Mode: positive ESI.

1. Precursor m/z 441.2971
92.0108 25
131.0850 14 C10H11+
288.9677 17
377.6703 17
441.2970 100 C26H42NaO4+ precursor
[M+Na]+ of C26H42O4; a weak lead is Diisononyl phthalate, CC(C)CCCCCCOC(=O)c1ccccc1C(=O)OCCCCCCC(C)C or something close to it. Likely class: Benzene and substituted derivatives. Another ion of the same compound would help confirm this. It comes off at 46.9 min.

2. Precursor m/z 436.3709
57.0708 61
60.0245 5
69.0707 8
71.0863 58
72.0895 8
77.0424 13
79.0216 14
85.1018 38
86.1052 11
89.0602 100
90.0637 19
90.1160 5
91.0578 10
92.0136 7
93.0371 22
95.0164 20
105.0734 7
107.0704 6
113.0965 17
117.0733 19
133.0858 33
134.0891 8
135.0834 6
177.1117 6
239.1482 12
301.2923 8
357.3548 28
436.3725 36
Ion C24H51O6+, likely [M+H]+ of C24H50O6; structure open. Likely class: Organooxygen compounds. What was isolated is the M+1 isotope of that ion. It comes off at 43.3 min.

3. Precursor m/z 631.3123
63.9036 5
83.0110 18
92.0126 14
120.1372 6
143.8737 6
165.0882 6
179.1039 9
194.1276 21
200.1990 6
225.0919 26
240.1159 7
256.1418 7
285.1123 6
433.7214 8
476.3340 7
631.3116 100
Formula: undetermined. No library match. It comes off at 46.9 min.

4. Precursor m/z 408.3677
57.0708 55 C4H9+
59.0501 11 C3H7O+
63.9328 6
71.0862 56 C5H11+
85.1017 28 C6H13+
89.0603 100
92.0133 8
107.0704 10 C4H11O3+
133.0856 41
136.9725 15
137.9745 8
151.0965 10 C6H15O4+
195.1228 45 C8H19O5+
384.4331 8
391.3406 54
[M+NH4]+ of C22H46O5; a weak lead is 2-[2-[2-(2-tetradecoxyethoxy)ethoxy]ethoxy]ethanol, CCCCCCCCCCCCCCOCCOCCOCCOCCO or something close to it. Likely class: Organooxygen compounds. It comes off at 42.7 min.
Candidates for C22H46O5 [M+NH4]+, with the chance of each: 2-[2-[2-(2-tetradecoxyethoxy)ethoxy]ethoxy]ethanol, CCCCCCCCCCCCCCOCCOCCOCCOCCO (0.68); none of these (0.32)

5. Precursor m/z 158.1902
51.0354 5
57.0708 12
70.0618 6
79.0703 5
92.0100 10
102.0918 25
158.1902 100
Composition C10H24N+; not identified further. It comes off at 44.1 min.

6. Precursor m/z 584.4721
57.0707 22 C4H9+
71.0863 15 C5H11+
85.1018 12 C6H13+
89.0603 100 C4H9O2+
92.0109 10
107.0710 7 C4H11O3+
133.0859 49 C6H13O3+
177.1134 8 C8H17O4+
371.2273 27
567.4409 15
568.5864 7
584.4714 20 C30H66NO9+ precursor
[M+NH4]+ of C30H62O9; a weak lead is CCCCCCCCCCCCCCOCCOCCOCCOCCOCCOCCOCCOCCO or something close to it. Likely class: Organooxygen compounds. It comes off at 42.3 min.
Candidates for C30H62O9 [M+NH4]+, with the chance of each: CCCCCCCCCCCCCCOCCOCCOCCOCCOCCOCCOCCOCCO (0.41); none of these (0.59)

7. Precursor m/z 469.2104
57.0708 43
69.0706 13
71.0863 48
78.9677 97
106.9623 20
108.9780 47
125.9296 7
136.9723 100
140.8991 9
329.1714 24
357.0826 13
Low-mass fragments fit 71.0863 C5H11+, 69.0706 C5H9+. Formula: undetermined. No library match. It comes off at 43.0 min.

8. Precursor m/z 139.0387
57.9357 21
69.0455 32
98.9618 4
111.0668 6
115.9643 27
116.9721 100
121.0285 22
Ion formula probably C7H7O3+. Much of the strong signal is not assigned to this ion. It comes off at 42.8 min.

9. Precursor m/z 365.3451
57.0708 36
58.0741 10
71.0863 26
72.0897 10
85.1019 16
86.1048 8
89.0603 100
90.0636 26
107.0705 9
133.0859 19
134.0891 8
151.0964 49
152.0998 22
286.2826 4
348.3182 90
[M+NH4]+ of C20H42O4; a weak lead is 2-[2-(2-tetradecoxyethoxy)ethoxy]ethanol, CCCCCCCCCCCCCCOCCOCCOCCO or something close to it. What was isolated is the M+1 isotope of that ion. It comes off at 43.7 min.

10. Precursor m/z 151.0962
51.7821 7
58.3605 7
63.7996 8
71.4785 7
71.6801 10
75.8560 9
89.0602 100 C4H9O2+ loss of C2H6O2
148.6061 8
Ion C6H15O4+, likely [M+H]+ of C6H14O4; structure open. This scan alone may not settle the call. It comes off at 45.9 min.
Candidates for C6H14O4 [M+H]+, with the chance of each: Triethylene glycol, OCCOCCOCCO (0.37); none of these (0.63)

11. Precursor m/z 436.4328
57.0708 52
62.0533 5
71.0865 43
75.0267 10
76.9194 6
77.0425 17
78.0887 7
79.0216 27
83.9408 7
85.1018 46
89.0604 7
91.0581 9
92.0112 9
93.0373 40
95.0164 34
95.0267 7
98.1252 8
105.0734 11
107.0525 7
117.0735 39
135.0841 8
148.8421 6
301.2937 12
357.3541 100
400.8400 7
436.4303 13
Low-mass fragments fit 89.0604 C4H9O2+, 85.1018 C6H13+. Formula: undetermined. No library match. It comes off at 46.1 min.

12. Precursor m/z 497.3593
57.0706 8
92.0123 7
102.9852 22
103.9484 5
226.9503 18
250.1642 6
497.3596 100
Composition C30H50NaO4+; not identified further. Another ion of the same compound would help confirm this. It comes off at 45.3 min.

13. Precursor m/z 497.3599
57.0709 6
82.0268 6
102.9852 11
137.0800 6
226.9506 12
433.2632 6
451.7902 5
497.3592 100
Composition C30H50NaO4+; not identified further. Another ion of the same compound would help confirm this. It comes off at 44.2 min.

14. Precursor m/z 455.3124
57.0709 13 C4H9+
59.0094 5
64.9995 5 C2H2NaO+
73.0293 8 C3H5O2+
89.0602 24
90.0641 5
93.9483 5
96.1252 5
127.1689 6
175.1280 6
288.1157 6
455.3136 100 C27H44NaO4+ precursor
[M+Na]+ of C27H44O4; a weak lead is 2-O-(8-methylnonyl) 1-O-nonyl benzene-1,2-dicarboxylate, CCCCCCCCCOC(=O)c1ccccc1C(=O)OCCCCCCCC(C)C or something close to it. Likely class: Benzene and substituted derivatives. Another ion of the same compound would help confirm this. It comes off at 44.2 min.

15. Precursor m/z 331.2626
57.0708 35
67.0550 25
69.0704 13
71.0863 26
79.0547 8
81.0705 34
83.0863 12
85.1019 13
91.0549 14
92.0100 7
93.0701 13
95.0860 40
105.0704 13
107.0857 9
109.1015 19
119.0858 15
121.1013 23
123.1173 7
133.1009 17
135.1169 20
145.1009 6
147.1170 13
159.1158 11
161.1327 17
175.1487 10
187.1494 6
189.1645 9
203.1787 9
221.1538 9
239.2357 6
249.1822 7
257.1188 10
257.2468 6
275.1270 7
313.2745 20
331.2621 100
Low-mass fragments fit 161.1327 C12H17+, 147.1170 C11H15+, 135.1169 C10H15+, 123.1173 C9H15+, 121.1013 C9H13+, 119.0858 C9H11+, 109.1015 C8H13+, 107.0857 C8H11+, 105.0704 C8H9+, 95.0860 C7H11+, 93.0701 C7H9+, 91.0549 C7H7+, 85.1019 C6H13+, 81.0705 C6H9+, 79.0547 C6H7+, 69.0704 C5H9+. Possible markers: 91.0549 (benzyl or tropylium). Formula: undetermined. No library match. It comes off at 42.1 min.

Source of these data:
Instrument: Q Exactive
Sample: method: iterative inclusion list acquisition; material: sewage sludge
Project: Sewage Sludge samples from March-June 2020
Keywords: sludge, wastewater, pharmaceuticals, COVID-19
